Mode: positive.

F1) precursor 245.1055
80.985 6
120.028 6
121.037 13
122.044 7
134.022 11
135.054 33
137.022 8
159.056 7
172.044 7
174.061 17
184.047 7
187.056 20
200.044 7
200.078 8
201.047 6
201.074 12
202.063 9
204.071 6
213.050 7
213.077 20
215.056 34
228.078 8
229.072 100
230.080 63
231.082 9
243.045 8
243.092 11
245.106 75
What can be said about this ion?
Mass differences fit CH4O to 213.077. Formula candidates: C12H13N4O2+, score 0.48. RT 209 s.

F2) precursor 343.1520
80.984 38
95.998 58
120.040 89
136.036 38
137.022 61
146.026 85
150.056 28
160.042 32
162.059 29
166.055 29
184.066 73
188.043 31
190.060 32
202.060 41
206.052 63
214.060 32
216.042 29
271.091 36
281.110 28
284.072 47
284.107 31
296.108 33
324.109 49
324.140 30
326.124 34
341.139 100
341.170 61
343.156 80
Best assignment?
Mass differences fit NH3 to 326.124. RT 189 s.

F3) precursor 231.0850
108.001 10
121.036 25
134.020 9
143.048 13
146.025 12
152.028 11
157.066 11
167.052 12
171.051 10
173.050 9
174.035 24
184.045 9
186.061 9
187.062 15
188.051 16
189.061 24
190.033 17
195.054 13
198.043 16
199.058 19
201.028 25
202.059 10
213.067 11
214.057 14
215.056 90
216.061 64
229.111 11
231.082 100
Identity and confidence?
Mass differences fit NH3 to 214.057, CH4O to 199.058. RT 188 s.

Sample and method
MS platform: impact HD
Preparation in this study: Extraction with 50% methanol-water; UPLC with Kinetex 1.7 um C18 column (50x2.1 mm); Bruker Maxis Impact Q-TOF, ESI positive mode, MS/MS.
Time: day 2
Material: ground coffee culture extract
Run type: medium control
Extract: 50% methanol in water
Title: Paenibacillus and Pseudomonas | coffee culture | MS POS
